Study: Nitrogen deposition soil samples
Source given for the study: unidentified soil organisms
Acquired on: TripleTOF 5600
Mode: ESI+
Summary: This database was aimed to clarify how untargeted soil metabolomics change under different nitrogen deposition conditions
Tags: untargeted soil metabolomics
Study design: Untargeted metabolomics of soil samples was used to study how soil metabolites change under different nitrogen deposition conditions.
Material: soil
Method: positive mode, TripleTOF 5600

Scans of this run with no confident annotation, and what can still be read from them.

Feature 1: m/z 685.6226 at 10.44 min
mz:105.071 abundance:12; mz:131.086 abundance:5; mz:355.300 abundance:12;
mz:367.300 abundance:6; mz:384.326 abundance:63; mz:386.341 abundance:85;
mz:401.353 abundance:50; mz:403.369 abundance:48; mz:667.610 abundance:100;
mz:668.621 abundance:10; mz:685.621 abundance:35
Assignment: Tentative composition C44H81N2O3+. Confidence 0.59.
Annotated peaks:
  105.071 C8H9+
  131.086 C10H11+
  355.300 C25H39O+
  367.300 C26H39O+
  384.326 C26H42NO+
  386.341 C26H44NO+
  401.353 C26H45N2O+
  403.369 C26H47N2O+
  667.610 C44H79N2O2+
  685.621 C44H81N2O3+ precursor
Possible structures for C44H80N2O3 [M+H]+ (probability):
  CCCCCCCCCCCCCCCCCC(=O)NCc1cccc(CNC(=O)CCCCCCCCCCC(O)CCCCCC)c1 (26%)
  something else (74%)

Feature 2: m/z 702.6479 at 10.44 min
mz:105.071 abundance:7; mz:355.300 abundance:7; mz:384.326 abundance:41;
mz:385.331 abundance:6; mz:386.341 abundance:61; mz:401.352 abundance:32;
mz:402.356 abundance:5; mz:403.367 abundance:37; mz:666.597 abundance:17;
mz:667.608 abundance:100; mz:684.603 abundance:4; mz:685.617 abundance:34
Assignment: Losses from the precursor: NH3 to 685.617, H2O + NH3 to 667.608. By mass alone: 105.071 C8H9+. No formula scored well. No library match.

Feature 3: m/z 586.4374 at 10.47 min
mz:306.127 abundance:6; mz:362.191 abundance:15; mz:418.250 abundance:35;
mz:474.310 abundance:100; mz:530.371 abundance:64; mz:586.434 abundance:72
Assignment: C36H61NO3P+; most likely C36H60NO3P as [M+H]+. No structure assigned. Class: Benzene and substituted derivatives. Confidence 0.82.
Annotated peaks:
  362.191 C20H29NO3P+
  418.250 C24H37NO3P+
  474.310 C28H45NO3P+
  530.371 C32H53NO3P+
  586.434 C36H61NO3P+ precursor
Possible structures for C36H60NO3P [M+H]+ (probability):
  CCCCN(CCCC)P(=O)(Oc1ccc(C(C)(C)C)cc1C(C)(C)C)Oc1ccc(C(C)(C)C)cc1C(C)(C)C (in silico) (11%)
  CC(C)(C)c1cc(C(C)(C)C)c(OP(N)(=O)Oc2c(C(C)(C)C)cc(C(C)(C)C)cc2C(C)(C)C)c(C(C)(C)C)c1 (in silico) (3%)
  something else (86%)

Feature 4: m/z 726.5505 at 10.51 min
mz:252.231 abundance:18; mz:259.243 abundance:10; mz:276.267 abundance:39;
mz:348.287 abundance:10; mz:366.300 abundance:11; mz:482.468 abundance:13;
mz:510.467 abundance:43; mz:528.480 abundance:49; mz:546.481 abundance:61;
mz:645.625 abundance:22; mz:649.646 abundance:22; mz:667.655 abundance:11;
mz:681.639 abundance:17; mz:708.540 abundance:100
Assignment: C41H76NO9+; most likely C41H75NO9 as [M+H]+. No structure assigned. Confidence 0.98.
Annotated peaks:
  252.231 C16H30NO+
  259.243 C19H31+
  276.267 C19H34N+
  366.300 C22H40NO3+
  528.480 C35H62NO2+
  708.540 C41H74NO8+

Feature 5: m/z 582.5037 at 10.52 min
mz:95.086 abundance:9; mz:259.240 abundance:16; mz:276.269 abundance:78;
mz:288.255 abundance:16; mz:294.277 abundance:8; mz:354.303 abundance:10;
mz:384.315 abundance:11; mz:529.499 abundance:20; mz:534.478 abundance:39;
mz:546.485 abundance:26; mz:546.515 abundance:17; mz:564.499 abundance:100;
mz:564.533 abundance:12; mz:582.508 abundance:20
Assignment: Tentative composition C35H68NO5+. This scan alone may not settle the call. Confidence 0.68.
Annotated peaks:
  95.086 C7H11+
  276.269 C19H34N+
  288.255 C16H34NO3+
  294.277 C19H36NO+
  354.303 C21H40NO3+
  384.315 C22H42NO4+
  546.485 C35H64NO3+
  564.499 C35H66NO4+
  582.508 C35H68NO5+ precursor

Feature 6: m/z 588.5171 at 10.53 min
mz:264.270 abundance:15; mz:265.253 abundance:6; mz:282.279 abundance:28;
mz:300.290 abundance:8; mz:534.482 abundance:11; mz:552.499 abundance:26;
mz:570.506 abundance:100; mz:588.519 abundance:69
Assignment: Tentatively the lipid Cer 34:0;O5 (C34H69NO6, [M+H]+). Confidence 0.54.
Annotated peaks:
  264.270 C18H34N+
  265.253 C18H33O+
  282.279 C18H36NO+
  300.290 C18H38NO2+
  552.499 C34H66NO4+
  570.506 C34H68NO5+
  588.519 C34H70NO6+ precursor

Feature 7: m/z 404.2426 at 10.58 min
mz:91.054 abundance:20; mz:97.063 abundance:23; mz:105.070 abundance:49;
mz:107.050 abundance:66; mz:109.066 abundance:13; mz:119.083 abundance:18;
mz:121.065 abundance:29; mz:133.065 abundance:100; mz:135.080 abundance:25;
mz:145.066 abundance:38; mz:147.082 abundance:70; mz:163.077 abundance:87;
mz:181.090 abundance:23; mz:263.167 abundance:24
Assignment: C23H34NO5+; most likely C23H33NO5 as [M+H]+. No structure assigned. Confidence 0.88.
Annotated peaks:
  91.054 C7H7+
  105.070 C8H9+
  107.050 C7H7O+
  109.066 C7H9O+
  121.065 C8H9O+
  133.065 C9H9O+
  135.080 C9H11O+
  145.066 C10H9O+
  147.082 C10H11O+
  163.077 C10H11O2+

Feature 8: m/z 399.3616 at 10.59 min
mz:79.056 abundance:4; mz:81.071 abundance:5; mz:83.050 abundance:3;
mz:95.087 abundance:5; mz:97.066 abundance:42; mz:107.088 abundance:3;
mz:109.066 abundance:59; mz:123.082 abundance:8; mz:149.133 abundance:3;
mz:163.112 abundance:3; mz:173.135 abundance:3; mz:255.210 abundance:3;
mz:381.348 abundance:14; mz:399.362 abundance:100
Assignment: Tentatively campest-4-en-3-one, CC(C)C(C)CCC(C)C1CCC2C3CCC4=CC(=O)CCC4(C)C3CCC12C (C28H46O, [M+H]+). Class: Steroids and steroid derivatives. Confidence 0.69.
Annotated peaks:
  79.056 C6H7+
  81.071 C6H9+
  83.050 C5H7O+
  95.087 C7H11+
  97.066 C6H9O+
  109.066 C7H9O+
  123.082 C8H11O+
  149.133 C11H17+
  163.112 C11H15O+
  255.210 C19H27+
  381.348 C28H45+
  399.362 C28H47O+ precursor
Possible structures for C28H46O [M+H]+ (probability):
  campest-4-en-3-one, CC(C)C(C)CCC(C)C1CCC2C3CCC4=CC(=O)CCC4(C)C3CCC12C (69%)
  CCC(C)CCCC(C)C1CCC2C3CCC4=CC(=O)CCC4(C)C3CCC12C (3%)
  something else (28%)

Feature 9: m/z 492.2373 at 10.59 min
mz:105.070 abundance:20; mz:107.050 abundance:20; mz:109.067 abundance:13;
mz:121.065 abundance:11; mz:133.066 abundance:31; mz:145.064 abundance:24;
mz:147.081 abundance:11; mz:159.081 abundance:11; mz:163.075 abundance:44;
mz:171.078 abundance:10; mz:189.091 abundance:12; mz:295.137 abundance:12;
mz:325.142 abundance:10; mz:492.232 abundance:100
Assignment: No formula scored well. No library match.

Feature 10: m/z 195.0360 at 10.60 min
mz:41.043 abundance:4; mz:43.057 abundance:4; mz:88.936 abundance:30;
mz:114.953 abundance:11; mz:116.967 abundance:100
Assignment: Reads as inorganic or metal-containing ion. Confidence 0.80.

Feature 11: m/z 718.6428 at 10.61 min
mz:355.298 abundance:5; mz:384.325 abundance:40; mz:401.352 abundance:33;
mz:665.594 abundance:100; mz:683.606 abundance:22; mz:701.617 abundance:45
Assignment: C44H84N3O4+; most likely C44H80N2O4 as [M+NH4]+. No structure assigned. Confidence 0.72.
Annotated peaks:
  401.352 C26H45N2O+
  665.594 C44H77N2O2+
  683.606 C44H79N2O3+
  701.617 C44H81N2O4+
Possible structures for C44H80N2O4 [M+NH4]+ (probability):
  CCCCCCC(O)CCCCCCCCCCC(=O)NCc1cccc(CNC(=O)CCCCCCCCCCC(O)CCCCCC)c1 (30%)
  CCCCCCC(O)CCCCCCCCCCC(=O)NCc1ccc(CNC(=O)CCCCCCCCCCC(O)CCCCCC)cc1 (8%)
  something else (62%)

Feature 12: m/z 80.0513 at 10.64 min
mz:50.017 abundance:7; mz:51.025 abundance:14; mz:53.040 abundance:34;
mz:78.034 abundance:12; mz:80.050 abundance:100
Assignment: The ion is C5H6N+.

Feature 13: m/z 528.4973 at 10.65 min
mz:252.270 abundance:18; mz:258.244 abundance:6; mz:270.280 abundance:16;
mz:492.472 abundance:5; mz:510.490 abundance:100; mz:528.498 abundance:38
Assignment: Tentatively the lipid Cer 32:0;O3 (C32H65NO4, [M+H]+). Confidence 0.60.
Annotated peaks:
  252.270 C17H34N+
  258.244 C15H32NO2+
  270.280 C17H36NO+
  510.490 C32H64NO3+
  528.498 C32H66NO4+ precursor

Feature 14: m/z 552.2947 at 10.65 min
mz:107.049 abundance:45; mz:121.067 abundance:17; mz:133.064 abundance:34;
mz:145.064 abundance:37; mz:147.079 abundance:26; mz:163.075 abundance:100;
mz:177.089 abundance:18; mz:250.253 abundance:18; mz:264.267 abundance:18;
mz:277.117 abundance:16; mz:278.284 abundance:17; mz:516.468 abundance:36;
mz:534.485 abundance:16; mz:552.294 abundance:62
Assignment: C32H42NO7+; most likely C32H38O7 as [M+NH4]+. No structure assigned. Confidence 0.71.
Annotated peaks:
  107.049 C7H7O+
  133.064 C9H9O+
  145.064 C10H9O+
  163.075 C10H11O2+
  177.089 C11H13O2+
  250.253 C17H32N+
  264.267 C18H34N+
  552.294 C32H42NO7+ precursor

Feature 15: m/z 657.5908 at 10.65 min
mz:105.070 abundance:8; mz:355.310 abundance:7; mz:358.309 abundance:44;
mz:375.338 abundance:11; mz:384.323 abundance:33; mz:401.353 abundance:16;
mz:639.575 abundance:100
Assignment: C42H77N2O3+; most likely C42H76N2O3 as [M+H]+. No structure assigned. Class: Fatty Acyls. Confidence 0.85.
Annotated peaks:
  105.070 C8H9+
  355.310 C24H39N2+
  358.309 C24H40NO+
  375.338 C24H43N2O+
  384.323 C26H42NO+
  401.353 C26H45N2O+

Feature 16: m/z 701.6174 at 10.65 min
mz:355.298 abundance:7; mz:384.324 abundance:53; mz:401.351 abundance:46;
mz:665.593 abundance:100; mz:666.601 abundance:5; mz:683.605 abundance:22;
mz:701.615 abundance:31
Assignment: Tentatively CCCCCCC(O)CCCCCCCCCCC(=O)NCc1cccc(CNC(=O)CCCCCCCCCCC(O)CCCCCC)c1 or a related isomer (C44H80N2O4, [M+H]+). Confidence 0.55.
Annotated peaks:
  401.351 C26H45N2O+
  665.593 C44H77N2O2+
  683.605 C44H79N2O3+
  701.615 C44H81N2O4+ precursor
Possible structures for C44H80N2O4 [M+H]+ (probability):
  CCCCCCC(O)CCCCCCCCCCC(=O)NCc1cccc(CNC(=O)CCCCCCCCCCC(O)CCCCCC)c1 (55%)
  CCCCCCC(O)CCCCCCCCCCC(=O)NCc1ccc(CNC(=O)CCCCCCCCCCC(O)CCCCCC)cc1 (5%)
  something else (40%)

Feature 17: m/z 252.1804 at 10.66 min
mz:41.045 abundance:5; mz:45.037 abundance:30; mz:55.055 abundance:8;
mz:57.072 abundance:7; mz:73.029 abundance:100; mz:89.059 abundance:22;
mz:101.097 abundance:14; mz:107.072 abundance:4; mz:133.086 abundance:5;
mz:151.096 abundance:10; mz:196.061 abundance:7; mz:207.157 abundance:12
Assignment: Tentatively 2-[2-(2-butoxyethoxy)ethoxy]ethyl formate, CCCCOCCOCCOCCOC=O (C11H22O5, [M+NH4]+). Class: Carboxylic acids and derivatives. Confidence 0.52.
Annotated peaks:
  55.055 C4H7+
  73.029 C3H5O2+
  89.059 C4H9O2+
  101.097 C6H13O+
  107.072 C4H11O3+
  133.086 C6H13O3+
  151.096 C6H15O4+
  207.157 C10H23O4+
Possible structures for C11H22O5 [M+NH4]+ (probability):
  2-[2-(2-butoxyethoxy)ethoxy]ethyl formate, CCCCOCCOCCOCCOC=O (52%)
  something else (48%)

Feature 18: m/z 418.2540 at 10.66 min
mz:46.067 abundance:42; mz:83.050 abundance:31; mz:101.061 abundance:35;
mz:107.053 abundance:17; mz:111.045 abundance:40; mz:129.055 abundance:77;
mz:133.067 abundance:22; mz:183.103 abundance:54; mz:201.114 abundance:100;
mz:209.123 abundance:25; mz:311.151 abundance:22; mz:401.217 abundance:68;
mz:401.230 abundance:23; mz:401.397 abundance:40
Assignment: Losses from the precursor: NH3 to 401.230. Tentative formulas, best first: C19H36N3O7+, score 0.54. Assuming C19H36N3O7+: assigned ions: 401.230 C19H33N2O7+, 311.151 C16H23O6+, 201.114 C10H17O4+, 183.103 C10H15O3+, 133.067 C9H9O+, 129.055 C6H9O3+, 111.045 C6H7O2+, 101.061 C5H9O2+, 83.050 C5H7O+. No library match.

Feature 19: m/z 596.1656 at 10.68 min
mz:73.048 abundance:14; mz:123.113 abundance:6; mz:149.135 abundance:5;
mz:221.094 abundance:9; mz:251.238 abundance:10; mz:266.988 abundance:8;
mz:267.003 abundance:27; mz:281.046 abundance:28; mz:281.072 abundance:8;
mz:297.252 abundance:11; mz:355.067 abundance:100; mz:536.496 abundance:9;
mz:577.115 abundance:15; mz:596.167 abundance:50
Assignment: Reads as siloxane background ion. This scan alone may not settle the call. Confidence 0.93.

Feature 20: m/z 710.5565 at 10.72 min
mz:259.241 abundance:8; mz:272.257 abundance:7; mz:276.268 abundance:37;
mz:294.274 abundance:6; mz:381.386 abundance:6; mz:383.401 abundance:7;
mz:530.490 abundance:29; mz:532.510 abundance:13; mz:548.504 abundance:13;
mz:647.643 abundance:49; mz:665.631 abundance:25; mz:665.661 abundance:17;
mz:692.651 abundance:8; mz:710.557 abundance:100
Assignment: The ion is C41H76NO8+.

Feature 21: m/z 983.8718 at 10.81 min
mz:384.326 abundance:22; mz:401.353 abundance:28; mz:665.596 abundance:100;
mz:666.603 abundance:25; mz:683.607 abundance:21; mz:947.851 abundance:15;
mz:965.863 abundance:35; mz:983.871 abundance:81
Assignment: Losses from the precursor: H2O to 965.863, 2 H2O to 947.851. No formula scored well. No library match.

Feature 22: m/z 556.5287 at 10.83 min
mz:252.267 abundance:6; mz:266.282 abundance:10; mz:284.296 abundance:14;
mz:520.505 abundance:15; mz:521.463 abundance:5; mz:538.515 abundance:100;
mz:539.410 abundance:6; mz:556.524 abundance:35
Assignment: Probably Cer 34:0;O3, C34H69NO4, as [M+H]+. Confidence 0.86.
Annotated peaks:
  252.267 C17H34N+
  266.282 C18H36N+
  284.296 C18H38NO+
  520.505 C34H66NO2+
  538.515 C34H68NO3+
  556.524 C34H70NO4+ precursor

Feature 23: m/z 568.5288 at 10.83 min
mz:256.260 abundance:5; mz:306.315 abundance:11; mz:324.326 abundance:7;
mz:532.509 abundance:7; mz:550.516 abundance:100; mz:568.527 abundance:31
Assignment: Tentatively the lipid Cer 35:1;O3 (C35H69NO4, [M+H]+). Confidence 0.55.
Annotated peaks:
  306.315 C21H40N+
  324.326 C21H42NO+
  532.509 C35H66NO2+
  550.516 C35H68NO3+
  568.527 C35H70NO4+ precursor

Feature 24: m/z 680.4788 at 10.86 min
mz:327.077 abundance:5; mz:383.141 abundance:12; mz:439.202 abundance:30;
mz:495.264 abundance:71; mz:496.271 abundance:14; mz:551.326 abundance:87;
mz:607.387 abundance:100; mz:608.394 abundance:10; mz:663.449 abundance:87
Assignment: Likely Tris(2,4-di-tert-butylphenyl)phosphate, CC(C)(C)c1ccc(OP(=O)(Oc2ccc(C(C)(C)C)cc2C(C)(C)C)Oc2ccc(C(C)(C)C)cc2C(C)(C)C)c(C(C)(C)C)c1 (C42H63O4P, [M+NH4]+). Class: Organic phosphoric acids and derivatives. Confidence 0.72.
Annotated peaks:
  327.077 C18H16O4P+
  383.141 C22H24O4P+
  439.202 C26H32O4P+
  495.264 C30H40O4P+
  551.326 C34H48O4P+
  607.387 C38H56O4P+
  663.449 C42H64O4P+
Possible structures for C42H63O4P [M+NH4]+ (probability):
  Tris(2,4-di-tert-butylphenyl)phosphate, CC(C)(C)c1ccc(OP(=O)(Oc2ccc(C(C)(C)C)cc2C(C)(C)C)Oc2ccc(C(C)(C)C)cc2C(C)(C)C)c(C(C)(C)C)c1 (72%)
  tris(3,5-ditert-butylphenyl) phosphate, CC(C)(C)c1cc(OP(=O)(Oc2cc(C(C)(C)C)cc(C(C)(C)C)c2)Oc2cc(C(C)(C)C)cc(C(C)(C)C)c2)cc(C(C)(C)C)c1 (4%)
  something else (24%)

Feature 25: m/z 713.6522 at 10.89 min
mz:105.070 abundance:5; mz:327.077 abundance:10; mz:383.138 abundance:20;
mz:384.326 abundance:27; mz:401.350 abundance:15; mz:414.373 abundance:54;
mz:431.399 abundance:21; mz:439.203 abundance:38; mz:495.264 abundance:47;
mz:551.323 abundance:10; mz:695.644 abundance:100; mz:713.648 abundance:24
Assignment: Losses from the precursor: H2O to 695.644. By mass alone: 105.070 C8H9+. No formula scored well. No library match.

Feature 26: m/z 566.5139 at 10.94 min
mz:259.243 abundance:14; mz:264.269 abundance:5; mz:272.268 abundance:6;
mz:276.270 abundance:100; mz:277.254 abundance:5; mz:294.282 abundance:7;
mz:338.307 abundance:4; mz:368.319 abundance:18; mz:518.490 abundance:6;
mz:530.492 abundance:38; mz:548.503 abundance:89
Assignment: C35H68NO4+; most likely C35H67NO4 as [M+H]+. No structure assigned. Class: Sphingolipids. Confidence 0.99.
Annotated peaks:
  259.243 C19H31+
  264.269 C18H34N+
  276.270 C19H34N+
  277.254 C19H33O+
  294.282 C19H36NO+
  338.307 C21H40NO2+
  368.319 C22H42NO3+
  518.490 C34H64NO2+
  530.492 C35H64NO2+
  548.503 C35H66NO3+

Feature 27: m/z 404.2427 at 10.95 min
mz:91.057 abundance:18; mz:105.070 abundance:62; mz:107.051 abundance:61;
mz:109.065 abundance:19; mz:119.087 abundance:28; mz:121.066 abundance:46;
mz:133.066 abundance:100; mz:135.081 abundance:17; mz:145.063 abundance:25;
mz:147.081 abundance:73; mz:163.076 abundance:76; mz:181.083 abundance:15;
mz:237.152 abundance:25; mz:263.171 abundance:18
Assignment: C23H34NO5+; most likely C23H33NO5 as [M+H]+. No structure assigned. Confidence 0.87.
Annotated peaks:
  105.070 C8H9+
  107.051 C7H7O+
  109.065 C7H9O+
  119.087 C9H11+
  121.066 C8H9O+
  133.066 C9H9O+
  135.081 C9H11O+
  147.081 C10H11O+
  163.076 C10H11O2+

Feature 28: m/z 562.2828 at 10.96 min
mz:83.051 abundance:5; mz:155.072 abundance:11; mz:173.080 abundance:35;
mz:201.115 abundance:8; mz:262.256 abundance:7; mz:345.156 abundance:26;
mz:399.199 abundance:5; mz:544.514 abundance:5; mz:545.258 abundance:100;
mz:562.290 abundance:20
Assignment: Tentative composition C26H44NO12+. Confidence 0.68.
Annotated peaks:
  83.051 C5H7O+
  173.080 C8H13O4+
  262.256 C18H32N+
  345.156 C16H25O8+
  399.199 C20H31O8+
  545.258 C26H41O12+
  562.290 C26H44NO12+ precursor

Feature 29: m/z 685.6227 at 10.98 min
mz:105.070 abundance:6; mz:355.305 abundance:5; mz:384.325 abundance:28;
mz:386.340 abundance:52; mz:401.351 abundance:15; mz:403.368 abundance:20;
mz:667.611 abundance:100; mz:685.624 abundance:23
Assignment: C44H81N2O3+; most likely C44H80N2O3 as [M+H]+. No structure assigned. Confidence 0.88.
Annotated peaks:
  105.070 C8H9+
  384.325 C26H42NO+
  386.340 C26H44NO+
  401.351 C26H45N2O+
  403.368 C26H47N2O+
  667.611 C44H79N2O2+
  685.624 C44H81N2O3+ precursor
Possible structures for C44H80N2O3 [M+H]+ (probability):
  CCCCCCCCCCCCCCCCCC(=O)NCc1cccc(CNC(=O)CCCCCCCCCCC(O)CCCCCC)c1 (23%)
  CCCCCCCCCCCCCCCCCC(=O)NCc1cccc(CNC(=O)CCCCCCCCCCCCCCCCCO)c1 (in silico) (3%)
  something else (74%)
